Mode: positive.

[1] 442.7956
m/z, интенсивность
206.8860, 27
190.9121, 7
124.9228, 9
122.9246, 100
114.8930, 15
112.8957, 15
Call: Likely inorganic or metal-containing ion. Retention 0.2 min.

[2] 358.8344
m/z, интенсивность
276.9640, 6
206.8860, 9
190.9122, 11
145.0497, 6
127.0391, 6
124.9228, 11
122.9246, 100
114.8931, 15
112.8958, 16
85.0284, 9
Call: Likely inorganic or metal-containing ion. Retention 0.2 min.

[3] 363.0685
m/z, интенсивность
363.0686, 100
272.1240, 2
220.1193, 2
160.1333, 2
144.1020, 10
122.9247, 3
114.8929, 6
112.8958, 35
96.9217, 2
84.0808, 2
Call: The ion is C12H20KO10+. Another ion of the same compound would help confirm this. Retention 0.3 min.

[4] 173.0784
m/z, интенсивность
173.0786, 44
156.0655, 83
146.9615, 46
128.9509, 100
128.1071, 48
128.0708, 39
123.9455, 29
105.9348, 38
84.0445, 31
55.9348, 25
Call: Likely inorganic or metal-containing ion. A better scan would help confirm this. Retention 0.3 min.

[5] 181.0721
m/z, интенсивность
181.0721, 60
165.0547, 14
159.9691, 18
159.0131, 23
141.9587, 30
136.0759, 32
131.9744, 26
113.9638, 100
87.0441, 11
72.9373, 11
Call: The ion is C7H9N4O2+. Some main peaks are unassigned, so the spectrum may be mixed. Retention 0.3 min.

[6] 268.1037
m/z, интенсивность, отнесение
268.1037, 9, precursor
137.0654, 5, 
136.0620, 100, C5H6N5+ protonated adenine
126.0551, 7, C6H8NO2+
110.0713, 8, C5H8N3+
Call: [M+H]+ of C10H13N5O4, probably Adenosine, Nc1ncnc2c1ncn2C1OC(CO)C(O)C1O. Likely class: Purine nucleosides. Retention 0.3 min.
Structure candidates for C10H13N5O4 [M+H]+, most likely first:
  Adenosine, Nc1ncnc2c1ncn2C1OC(CO)C(O)C1O (0.70)
  not listed (0.30)

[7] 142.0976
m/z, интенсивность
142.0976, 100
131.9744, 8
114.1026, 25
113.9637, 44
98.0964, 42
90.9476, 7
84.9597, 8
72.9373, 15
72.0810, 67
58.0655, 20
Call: The ion is C6H12N3O+. A better scan would help confirm this. Retention 0.3 min.

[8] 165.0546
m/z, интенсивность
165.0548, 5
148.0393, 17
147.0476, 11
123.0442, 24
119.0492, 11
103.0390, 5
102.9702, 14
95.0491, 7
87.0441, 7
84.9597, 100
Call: The ion is C9H9O3+. Some main peaks are unassigned, so the spectrum may be mixed. Retention 0.4 min.

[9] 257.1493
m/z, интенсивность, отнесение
257.1492, 100, precursor
240.0864, 8, 
166.0974, 14, 
146.0271, 10, 
130.0865, 9, C6H12NO2+
125.0712, 11, C6H9N2O+
111.0553, 17, C5H7N2O+
108.0444, 6, C6H6NO+
84.0808, 13, C5H10N+
70.0654, 10, C4H8N+
Call: Best ion formula, uncertain: C12H21N2O4+. Retention 0.4 min.

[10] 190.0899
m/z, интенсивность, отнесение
190.0900, 84, precursor
148.0969, 32, 
144.1021, 24, C7H14NO2+ loss of CH2S
144.0843, 39, C7H14NS+ loss of CH2O2
130.0863, 26, C6H12NO2+ loss of C2H4S
128.9509, 28, 
96.0808, 23, C6H10N+ loss of C2H6O2S
85.0648, 100, C5H9O+
84.0809, 22, C5H10N+
60.0448, 60, C2H6NO+
Call: Best ion formula, uncertain: C8H16NO2S+. Retention 0.4 min.

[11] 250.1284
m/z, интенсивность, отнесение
204.0867, 22, C8H14NO5+ loss of C2H6O
186.0763, 21, C8H12NO4+ loss of C2H8O2
144.0657, 33, C6H10NO3+
138.0552, 31, C7H8NO2+
136.0621, 10, 
127.0585, 9, 
126.0551, 100, C6H8NO2+
98.0600, 10, C5H8NO+
84.0444, 38, C4H6NO+
60.0448, 10, C2H6NO+
Call: [M+H]+ of C10H19NO6; best candidate, uncertain: CCOC1OC(CO)C(O)C(O)C1NC(C)=O. Likely class: Organooxygen compounds. Retention 0.5 min.
Structure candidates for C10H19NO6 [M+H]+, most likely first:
  CCOC1OC(CO)C(O)C(O)C1NC(C)=O (0.69)
  not listed (0.31)

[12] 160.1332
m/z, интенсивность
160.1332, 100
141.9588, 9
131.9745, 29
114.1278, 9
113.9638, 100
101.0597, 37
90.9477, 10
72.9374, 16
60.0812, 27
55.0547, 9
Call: The ion is C8H18NO2+. Retention 0.5 min.

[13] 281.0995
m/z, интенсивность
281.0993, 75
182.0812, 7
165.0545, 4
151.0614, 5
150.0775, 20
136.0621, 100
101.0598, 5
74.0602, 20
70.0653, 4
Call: By mass alone: 150.0775 C6H8N5+, 136.0621 C5H6N5+, 74.0602 C3H8NO+. Often a marker: 136.0621 (protonated adenine); isomers are possible. Candidate ion formulas, none certain: C10H13N6O4+ 0.17. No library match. Retention 0.5 min.

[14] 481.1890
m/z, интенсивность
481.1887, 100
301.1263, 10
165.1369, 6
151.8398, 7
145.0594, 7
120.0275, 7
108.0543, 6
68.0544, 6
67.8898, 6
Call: The ion is C18H34NaO13+. A better scan would help confirm this. Retention 0.5 min.

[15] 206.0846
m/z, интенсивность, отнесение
206.0847, 100, precursor
189.0582, 13, C8H13O3S+ loss of NH3
184.9694, 9, 
162.0549, 59, 
160.0791, 43, C7H14NOS+ loss of CH2O2
160.0394, 10, 
120.0115, 14, C3H6NO2S+ loss of C5H10O
116.0530, 11, C5H10NS+ loss of C3H6O3
108.0809, 16, C7H10N+ loss of CH6O3S
85.0648, 25, C5H9O+
Call: Ion C8H16NO3S+, likely [M+H]+ of C8H15NO3S; structure open. Likely class: Carboxylic acids and derivatives. A better scan would help confirm this. Retention 0.5 min.
Structure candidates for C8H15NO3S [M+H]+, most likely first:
  CC(O)C1NC(C(=O)O)C(C)(C)S1 (in silico) (0.08)
  CC1(CO)NC(C(=O)O)C(C)(C)S1 (in silico) (0.03)
  not listed (0.89)

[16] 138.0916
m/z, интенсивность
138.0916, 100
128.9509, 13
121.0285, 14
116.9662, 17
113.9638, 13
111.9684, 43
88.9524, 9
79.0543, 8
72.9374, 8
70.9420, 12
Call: The ion is C8H12NO+. A better scan would help confirm this. Retention 0.5 min.

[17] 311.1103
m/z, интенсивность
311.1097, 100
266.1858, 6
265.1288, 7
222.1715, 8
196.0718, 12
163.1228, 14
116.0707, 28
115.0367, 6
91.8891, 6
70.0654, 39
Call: By mass alone: 163.1228 C10H15N2+, 116.0707 C5H10NO2+, 70.0654 C4H8N+. Often a marker: 70.0654 (proline immonium); isomers are possible. No formula scored well. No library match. Retention 0.6 min.

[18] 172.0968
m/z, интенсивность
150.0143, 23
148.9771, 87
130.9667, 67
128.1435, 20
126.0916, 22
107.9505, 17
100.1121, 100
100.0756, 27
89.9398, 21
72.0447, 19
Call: The ion is C8H14NO3+. Some main peaks are unassigned, so the spectrum may be mixed. Retention 0.6 min.

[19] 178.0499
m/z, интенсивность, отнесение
178.0500, 57, precursor
151.0584, 14, 
150.0551, 100, C8H8NO2+ loss of CO
136.0759, 10, 
134.0966, 13, 
131.9745, 21, 
128.0707, 13, 
88.0215, 8, 
86.0601, 9, 
73.0287, 7, C3H5O2+
Call: Best ion formula, uncertain: C9H8NO3+. Retention 0.6 min.
Structure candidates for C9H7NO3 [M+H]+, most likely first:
  5-Methoxyisatin, COc1ccc2c(c1)C(=O)C(=O)N2 (0.15)
  not listed (0.85)

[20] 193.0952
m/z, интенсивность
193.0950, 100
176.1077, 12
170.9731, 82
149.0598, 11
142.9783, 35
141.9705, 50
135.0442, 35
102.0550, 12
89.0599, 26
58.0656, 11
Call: Best ion formula, uncertain: C8H14N2NaO2+. Another ion of the same compound would help confirm this. Some main peaks are unassigned, so the spectrum may be mixed. Retention 0.6 min.

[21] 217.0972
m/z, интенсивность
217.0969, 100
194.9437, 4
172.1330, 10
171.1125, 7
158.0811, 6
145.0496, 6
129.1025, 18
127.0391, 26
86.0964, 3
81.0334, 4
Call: By mass alone: 81.0334 C5H5O+. No formula scored well. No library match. Retention 0.7 min.

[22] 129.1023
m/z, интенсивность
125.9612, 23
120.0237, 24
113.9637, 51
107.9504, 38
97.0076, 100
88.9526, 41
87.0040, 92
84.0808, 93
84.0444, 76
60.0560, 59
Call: Ion C6H13N2O+, likely [M+H]+ of C6H12N2O; structure open. Some main peaks are unassigned, so the spectrum may be mixed. Retention 0.7 min.

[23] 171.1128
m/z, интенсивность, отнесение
171.1128, 6, precursor
153.1022, 5, C8H13N2O+ loss of H2O
148.9771, 19, 
130.9666, 15, 
130.1056, 8, 
129.1024, 100, C6H13N2O+ loss of C2H2O
100.1120, 28, C6H14N+ loss of C2HNO2
89.9398, 6, 
89.0709, 4, C3H9N2O+ loss of C5H6O
84.0808, 21, C5H10N+ loss of C3H5NO2
Call: Ion C8H15N2O2+, likely [M+H]+ of C8H14N2O2; structure open. Retention 0.7 min.

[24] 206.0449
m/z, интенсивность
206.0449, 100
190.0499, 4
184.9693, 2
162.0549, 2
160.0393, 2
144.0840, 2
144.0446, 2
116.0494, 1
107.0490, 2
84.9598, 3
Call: Best ion formula, uncertain: C10H8NO4+. Retention 0.7 min.

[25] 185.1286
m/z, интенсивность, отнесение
185.1287, 20, precursor
163.9402, 14, 
145.1336, 25, 
143.1181, 13, C7H15N2O+ loss of C2H2O
128.1072, 18, C7H14NO+ loss of C2H3NO
126.0915, 100, C7H12NO+ loss of C2H5NO
125.1075, 28, C7H13N2+ loss of C2H4O2
117.9798, 10, 
86.0965, 12, C5H12N+ loss of C4H5NO2
84.9598, 16, 
Call: Ion C9H17N2O2+, likely [M+H]+ of C9H16N2O2; structure open. Retention 0.7 min.
Structure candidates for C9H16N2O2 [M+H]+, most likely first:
  N-[3-(2-oxopyrrolidin-1-yl)propyl]acetamide, CC(=O)NCCCN1CCCC1=O (0.51)
  not listed (0.49)

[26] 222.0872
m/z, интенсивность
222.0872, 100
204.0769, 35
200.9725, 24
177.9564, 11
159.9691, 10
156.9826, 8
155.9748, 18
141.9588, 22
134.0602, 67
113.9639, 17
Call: Best ion formula, uncertain: C10H12N3O3+. This spectrum alone may not be enough to confirm it. Retention 0.7 min.

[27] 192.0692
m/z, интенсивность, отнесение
174.0585, 9, C7H12NO2S+ loss of H2O
170.9731, 41, 
141.9704, 27, 
135.0442, 12, 
133.0319, 31, C5H9O2S+ loss of C2H5NO
132.0479, 100, C5H10NOS+ loss of C2H4O2
128.0195, 17, 
105.0005, 20, C3H5O2S+ loss of C4H9NO
86.0601, 60, C4H8NO+
55.0183, 9, C3H3O+
Call: [M+H]+ of C7H13NO3S; best candidate, uncertain: 3-(2-acetamidoethylsulfanyl)propanoic acid, CC(=O)NCCSCCC(=O)O. Likely class: Carboxylic acids and derivatives. Retention 0.8 min.
Structure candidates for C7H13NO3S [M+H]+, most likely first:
  3-(2-acetamidoethylsulfanyl)propanoic acid, CC(=O)NCCSCCC(=O)O (0.69)
  not listed (0.31)

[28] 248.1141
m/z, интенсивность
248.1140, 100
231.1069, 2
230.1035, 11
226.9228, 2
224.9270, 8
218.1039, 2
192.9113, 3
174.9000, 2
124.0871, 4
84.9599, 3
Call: Ion C11H14N5O2+, likely [M+H]+ of C11H13N5O2; structure open. Retention 0.8 min.

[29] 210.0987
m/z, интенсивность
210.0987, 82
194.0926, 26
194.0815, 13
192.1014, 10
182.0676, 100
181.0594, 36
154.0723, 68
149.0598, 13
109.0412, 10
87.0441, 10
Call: Neutral losses: C2H4 to 182.0676. By mass alone: 87.0441 C4H7O2+. No formula scored well. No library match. Retention 0.9 min.

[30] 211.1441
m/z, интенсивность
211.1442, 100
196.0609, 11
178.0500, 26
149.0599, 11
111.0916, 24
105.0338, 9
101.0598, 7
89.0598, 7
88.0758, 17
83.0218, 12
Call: Best ion formula, uncertain: C11H19N2O2+. Retention 1.0 min.

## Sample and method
Organism or sample type: Homo sapiens
Instrument: Q Exactive
Preparation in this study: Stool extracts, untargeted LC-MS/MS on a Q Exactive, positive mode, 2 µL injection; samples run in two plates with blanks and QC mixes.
Clinical group: schizophrenia
Method: positive mode, Q Exactive
Material: stool
Dataset: Schizophrenia and aging study
